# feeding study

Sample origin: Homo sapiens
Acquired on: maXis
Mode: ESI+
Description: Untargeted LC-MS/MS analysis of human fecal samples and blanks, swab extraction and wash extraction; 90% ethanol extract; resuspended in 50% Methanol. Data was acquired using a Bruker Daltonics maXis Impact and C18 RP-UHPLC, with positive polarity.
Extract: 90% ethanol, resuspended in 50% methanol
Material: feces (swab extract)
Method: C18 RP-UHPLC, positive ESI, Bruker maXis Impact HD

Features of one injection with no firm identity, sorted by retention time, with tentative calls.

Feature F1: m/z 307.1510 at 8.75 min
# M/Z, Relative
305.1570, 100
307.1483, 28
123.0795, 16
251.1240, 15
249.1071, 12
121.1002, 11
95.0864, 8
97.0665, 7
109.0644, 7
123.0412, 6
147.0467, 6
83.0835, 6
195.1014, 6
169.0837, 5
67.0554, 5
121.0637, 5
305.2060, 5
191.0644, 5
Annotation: Small ions: 97.0665 C6H9O+, 95.0864 C7H11+, 67.0554 C5H7+.

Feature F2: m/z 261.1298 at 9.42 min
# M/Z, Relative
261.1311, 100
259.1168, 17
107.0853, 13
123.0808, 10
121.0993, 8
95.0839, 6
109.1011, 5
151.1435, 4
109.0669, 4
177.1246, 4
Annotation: Tentative formulas, best first: C10H22NaO6+ 0.09.

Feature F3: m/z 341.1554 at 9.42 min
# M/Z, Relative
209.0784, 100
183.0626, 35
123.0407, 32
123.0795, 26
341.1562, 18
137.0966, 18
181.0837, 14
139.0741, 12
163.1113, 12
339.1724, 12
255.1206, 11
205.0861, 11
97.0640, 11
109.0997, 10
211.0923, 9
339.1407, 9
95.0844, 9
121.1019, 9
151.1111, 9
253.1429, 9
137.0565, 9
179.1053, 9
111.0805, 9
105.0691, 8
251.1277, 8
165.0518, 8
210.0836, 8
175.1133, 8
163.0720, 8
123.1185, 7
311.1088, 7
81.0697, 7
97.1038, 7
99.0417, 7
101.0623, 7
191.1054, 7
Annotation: Ion formula probably C15H26NaO7+. A better scan would help confirm this. Estimated probability 0.72.
Peak assignments: 81.0697 C6H9+; 99.0417 C3H8NaO2+; 111.0805 C7H11O+; 121.1019 C9H13+; 123.1185 C9H15+; 137.0966 C9H13O+; 163.0720 C8H12NaO2+; 165.0518 C7H10NaO3+; 175.1133 C12H15O+; 179.1053 C9H16NaO2+; 211.0923 C9H16NaO4+; 311.1088 C13H20NaO7+ loss of C2H6; 341.1562 C15H26NaO7+ precursor

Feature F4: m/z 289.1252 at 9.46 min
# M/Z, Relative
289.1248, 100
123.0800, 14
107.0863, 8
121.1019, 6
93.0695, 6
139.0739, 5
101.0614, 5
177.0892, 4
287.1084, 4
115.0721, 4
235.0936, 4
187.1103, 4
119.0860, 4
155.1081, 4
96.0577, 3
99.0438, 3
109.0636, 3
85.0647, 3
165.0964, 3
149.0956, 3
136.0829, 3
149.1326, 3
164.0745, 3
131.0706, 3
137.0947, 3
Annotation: Losses from the precursor: 3 H2O to 235.0936, C6H12O6 to 109.0636. Small ions: 121.1019 C9H13+, 119.0860 C9H11+, 107.0863 C8H11+, 101.0614 C5H9O2+. Tentative formulas, best first: C11H22NaO7+ 0.15.

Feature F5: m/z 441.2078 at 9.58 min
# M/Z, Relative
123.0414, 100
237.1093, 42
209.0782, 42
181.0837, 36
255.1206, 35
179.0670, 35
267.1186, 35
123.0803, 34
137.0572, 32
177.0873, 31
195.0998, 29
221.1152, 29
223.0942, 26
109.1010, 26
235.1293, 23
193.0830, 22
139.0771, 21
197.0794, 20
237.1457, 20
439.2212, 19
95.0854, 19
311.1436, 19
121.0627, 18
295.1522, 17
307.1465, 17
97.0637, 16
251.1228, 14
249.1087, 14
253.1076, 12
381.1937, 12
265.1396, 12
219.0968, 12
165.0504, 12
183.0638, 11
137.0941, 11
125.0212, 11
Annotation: Likely formula C20H34O9 ([M+Na]+, ion C20H34NaO9+). A better scan would help confirm this. Estimated probability 0.78.
Peak assignments: 95.0854 C7H11+; 109.1010 C8H13+; 121.0627 C6H10NaO+; 125.0212 C4H6NaO3+; 137.0941 C7H14NaO+; 139.0771 C8H11O2+; 177.0873 C9H14NaO2+; 221.1152 C11H18NaO3+; 235.1293 C12H20NaO3+; 237.1457 C12H22NaO3+; 249.1087 C12H18NaO4+; 265.1396 C13H22NaO4+; 381.1937 C20H29O7+ loss of H5NaO2

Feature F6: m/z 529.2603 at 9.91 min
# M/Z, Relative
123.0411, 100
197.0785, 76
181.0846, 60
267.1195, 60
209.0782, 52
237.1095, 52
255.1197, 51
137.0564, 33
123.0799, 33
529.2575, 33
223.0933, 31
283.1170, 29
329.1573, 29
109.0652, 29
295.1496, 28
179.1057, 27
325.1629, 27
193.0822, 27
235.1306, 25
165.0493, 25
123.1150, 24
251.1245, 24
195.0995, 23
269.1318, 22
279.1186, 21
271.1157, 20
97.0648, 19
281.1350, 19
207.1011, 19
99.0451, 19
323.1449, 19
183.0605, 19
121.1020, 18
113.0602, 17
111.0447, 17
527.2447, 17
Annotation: Small ions: 121.1020 C9H13+. Tentative formulas, best first: C24H42NaO11+ 0.11.

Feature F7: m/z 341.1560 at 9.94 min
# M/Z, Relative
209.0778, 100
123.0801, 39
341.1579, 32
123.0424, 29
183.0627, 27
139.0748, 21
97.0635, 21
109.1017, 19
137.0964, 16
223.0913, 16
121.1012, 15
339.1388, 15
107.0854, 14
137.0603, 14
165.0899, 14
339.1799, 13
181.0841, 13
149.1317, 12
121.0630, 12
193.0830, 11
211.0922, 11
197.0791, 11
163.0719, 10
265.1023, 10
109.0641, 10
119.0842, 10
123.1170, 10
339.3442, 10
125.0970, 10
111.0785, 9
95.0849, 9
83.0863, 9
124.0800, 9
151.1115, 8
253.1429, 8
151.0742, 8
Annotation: Likely formula C15H26O7 ([M+Na]+, ion C15H26NaO7+). A better scan would help confirm this. Estimated probability 0.85.
Peak assignments: 83.0863 C6H11+; 107.0854 C8H11+; 109.1017 C8H13+; 111.0785 C5H12NaO+; 121.0630 C6H10NaO+; 121.1012 C9H13+; 123.1170 C9H15+; 125.0970 C8H13O+; 137.0964 C9H13O+; 151.1115 C10H15O+; 163.0719 C8H12NaO2+; 341.1579 C15H26NaO7+ precursor

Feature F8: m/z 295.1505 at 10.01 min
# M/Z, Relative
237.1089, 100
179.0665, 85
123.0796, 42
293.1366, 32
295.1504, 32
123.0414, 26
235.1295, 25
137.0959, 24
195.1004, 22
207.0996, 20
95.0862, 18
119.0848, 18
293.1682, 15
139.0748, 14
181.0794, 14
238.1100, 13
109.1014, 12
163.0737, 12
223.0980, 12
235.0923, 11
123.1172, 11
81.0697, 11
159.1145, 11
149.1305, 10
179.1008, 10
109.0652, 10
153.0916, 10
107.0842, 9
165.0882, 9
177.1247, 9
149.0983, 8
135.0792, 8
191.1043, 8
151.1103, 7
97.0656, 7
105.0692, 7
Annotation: Ion formula probably C14H24NaO5+. A better scan would help confirm this. Estimated probability 0.73.
Peak assignments: 81.0697 C6H9+; 95.0862 C7H11+; 97.0656 C6H9O+; 109.0652 C7H9O+; 109.1014 C8H13+; 123.1172 C9H15+; 137.0959 C9H13O+; 151.1103 C8H16NaO+; 153.0916 C9H13O2+; 163.0737 C8H12NaO2+; 165.0882 C8H14NaO2+; 177.1247 C10H18NaO+; 191.1043 C10H16NaO2+; 207.0996 C10H16NaO3+ loss of C4H8O2; 235.0923 C11H16NaO4+ loss of C3H8O; 235.1295 C12H20NaO3+ loss of C2H4O2

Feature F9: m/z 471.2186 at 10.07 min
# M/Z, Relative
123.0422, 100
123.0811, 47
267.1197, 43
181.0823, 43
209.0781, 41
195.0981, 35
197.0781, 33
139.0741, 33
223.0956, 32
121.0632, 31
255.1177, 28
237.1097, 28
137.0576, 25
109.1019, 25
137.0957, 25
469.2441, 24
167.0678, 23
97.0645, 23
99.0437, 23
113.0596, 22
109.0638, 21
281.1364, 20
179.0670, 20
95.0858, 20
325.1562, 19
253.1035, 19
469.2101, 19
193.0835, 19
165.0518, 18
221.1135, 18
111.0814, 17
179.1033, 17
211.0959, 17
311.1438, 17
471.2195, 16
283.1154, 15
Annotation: Small ions: 109.1019 C8H13+. Tentative formulas, best first: C21H36NaO10+ 0.09.

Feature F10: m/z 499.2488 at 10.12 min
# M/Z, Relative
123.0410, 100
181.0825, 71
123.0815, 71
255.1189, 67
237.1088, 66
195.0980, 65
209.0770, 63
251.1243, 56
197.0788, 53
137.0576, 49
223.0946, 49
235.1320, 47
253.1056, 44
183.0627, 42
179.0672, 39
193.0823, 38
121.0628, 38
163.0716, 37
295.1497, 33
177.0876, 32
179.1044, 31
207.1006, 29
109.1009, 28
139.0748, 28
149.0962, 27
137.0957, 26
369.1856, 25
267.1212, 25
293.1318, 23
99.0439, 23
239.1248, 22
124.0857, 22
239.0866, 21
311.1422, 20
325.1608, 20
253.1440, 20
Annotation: Ion formula probably C23H40NaO10+. Estimated probability 0.56.
Peak assignments: 99.0439 C5H7O2+; 109.1009 C8H13+; 121.0628 C6H10NaO+; 149.0962 C10H13O+; 163.0716 C8H12NaO2+; 177.0876 C9H14NaO2+; 179.1044 C9H16NaO2+; 239.0866 C19H11+; 239.1248 C11H20NaO4+; 251.1243 C12H20NaO4+; 325.1608 C15H26NaO6+; 369.1856 C17H30NaO7+

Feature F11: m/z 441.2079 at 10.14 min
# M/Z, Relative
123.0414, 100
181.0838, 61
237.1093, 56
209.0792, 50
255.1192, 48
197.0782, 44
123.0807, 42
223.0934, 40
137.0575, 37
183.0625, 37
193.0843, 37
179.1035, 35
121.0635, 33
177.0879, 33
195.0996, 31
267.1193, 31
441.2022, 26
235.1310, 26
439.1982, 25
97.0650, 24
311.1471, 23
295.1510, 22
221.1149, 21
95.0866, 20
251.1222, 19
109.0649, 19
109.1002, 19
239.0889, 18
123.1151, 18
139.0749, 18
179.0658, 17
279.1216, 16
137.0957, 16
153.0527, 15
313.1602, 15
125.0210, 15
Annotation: Likely formula C20H34O9 ([M+Na]+, ion C20H34NaO9+). A better scan would help confirm this. Estimated probability 0.75.
Peak assignments: 95.0866 C7H11+; 97.0650 C6H9O+; 109.0649 C7H9O+; 125.0210 C4H6NaO3+; 137.0957 C9H13O+; 153.0527 C6H10NaO3+; 177.0879 C9H14NaO2+; 179.1035 C9H16NaO2+; 221.1149 C11H18NaO3+; 239.0889 C10H16NaO5+; 279.1216 C13H20NaO5+; 313.1602 C14H26NaO6+

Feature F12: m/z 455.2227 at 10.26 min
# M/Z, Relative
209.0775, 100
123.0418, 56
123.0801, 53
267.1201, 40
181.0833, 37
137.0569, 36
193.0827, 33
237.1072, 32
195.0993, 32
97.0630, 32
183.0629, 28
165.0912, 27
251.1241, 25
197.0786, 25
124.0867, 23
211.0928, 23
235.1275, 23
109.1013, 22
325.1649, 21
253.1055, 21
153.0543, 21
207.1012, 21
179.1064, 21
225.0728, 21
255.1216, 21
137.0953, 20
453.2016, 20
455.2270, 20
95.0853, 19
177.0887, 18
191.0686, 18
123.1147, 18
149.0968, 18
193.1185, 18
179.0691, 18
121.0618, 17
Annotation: Likely formula C21H36O9 ([M+Na]+, ion C21H36NaO9+). A better scan would help confirm this. Estimated probability 0.78.
Peak assignments: 95.0853 C7H11+; 97.0630 C4H10NaO+; 109.1013 C8H13+; 121.0618 C6H10NaO+; 149.0968 C10H13O+; 153.0543 C8H9O3+; 165.0912 C10H13O2+; 177.0887 C9H14NaO2+; 193.1185 C10H18NaO2+; 211.0928 C9H16NaO4+; 251.1241 C12H20NaO4+; 455.2270 C21H36NaO9+ precursor

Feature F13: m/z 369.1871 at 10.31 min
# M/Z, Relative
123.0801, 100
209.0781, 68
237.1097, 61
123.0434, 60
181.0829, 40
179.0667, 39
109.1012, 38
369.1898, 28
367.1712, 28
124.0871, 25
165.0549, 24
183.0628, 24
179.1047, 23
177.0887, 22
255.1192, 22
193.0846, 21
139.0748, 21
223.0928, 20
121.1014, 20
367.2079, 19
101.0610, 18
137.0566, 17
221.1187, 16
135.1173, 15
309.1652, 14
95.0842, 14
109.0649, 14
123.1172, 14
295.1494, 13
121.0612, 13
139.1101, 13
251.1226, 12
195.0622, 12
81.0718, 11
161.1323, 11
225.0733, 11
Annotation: Losses from the precursor: C2H4O2 to 309.1652. Small ions: 135.1173 C10H15+.

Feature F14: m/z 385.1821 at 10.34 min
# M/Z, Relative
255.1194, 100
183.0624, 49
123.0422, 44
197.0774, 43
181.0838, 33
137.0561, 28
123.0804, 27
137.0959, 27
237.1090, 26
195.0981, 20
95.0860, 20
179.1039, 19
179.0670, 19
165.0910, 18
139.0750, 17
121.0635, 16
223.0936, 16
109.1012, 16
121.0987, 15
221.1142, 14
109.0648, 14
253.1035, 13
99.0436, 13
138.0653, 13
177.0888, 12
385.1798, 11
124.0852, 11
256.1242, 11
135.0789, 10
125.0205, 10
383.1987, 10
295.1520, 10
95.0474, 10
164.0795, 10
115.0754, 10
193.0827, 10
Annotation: Small ions: 95.0860 C7H11+. Tentative formulas, best first: C17H30NaO8+ 0.14.

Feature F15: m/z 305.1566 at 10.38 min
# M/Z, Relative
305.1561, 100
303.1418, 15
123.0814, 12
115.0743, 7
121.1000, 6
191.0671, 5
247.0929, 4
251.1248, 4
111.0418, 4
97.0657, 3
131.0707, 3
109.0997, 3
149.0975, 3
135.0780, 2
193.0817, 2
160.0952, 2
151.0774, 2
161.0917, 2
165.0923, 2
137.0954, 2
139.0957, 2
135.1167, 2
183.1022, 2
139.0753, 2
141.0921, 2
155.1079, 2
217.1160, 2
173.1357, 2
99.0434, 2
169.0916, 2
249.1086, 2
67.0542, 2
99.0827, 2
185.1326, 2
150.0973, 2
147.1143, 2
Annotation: Losses from the precursor: 3 H2O to 251.1248. Tentative formulas, best first: C12H26NaO7+ 0.11.

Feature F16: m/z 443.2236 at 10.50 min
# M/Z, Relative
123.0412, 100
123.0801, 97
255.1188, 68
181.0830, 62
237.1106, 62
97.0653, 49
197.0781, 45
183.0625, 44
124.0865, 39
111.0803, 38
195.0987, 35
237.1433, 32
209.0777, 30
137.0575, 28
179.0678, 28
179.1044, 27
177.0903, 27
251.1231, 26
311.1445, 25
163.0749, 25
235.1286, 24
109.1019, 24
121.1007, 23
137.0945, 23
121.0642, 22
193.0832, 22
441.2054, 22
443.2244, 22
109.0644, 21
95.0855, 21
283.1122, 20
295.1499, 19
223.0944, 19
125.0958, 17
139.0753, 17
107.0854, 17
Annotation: Ion formula probably C20H36NaO9+. A better scan would help confirm this. Estimated probability 0.71.
Peak assignments: 95.0855 C7H11+; 97.0653 C6H9O+; 107.0854 C8H11+; 109.0644 C7H9O+; 109.1019 C8H13+; 111.0803 C7H11O+; 125.0958 C8H13O+; 137.0945 C7H14NaO+; 139.0753 C8H11O2+; 179.1044 C9H16NaO2+; 235.1286 C12H20NaO3+; 311.1445 C14H24NaO6+; 443.2244 C20H36NaO9+ precursor
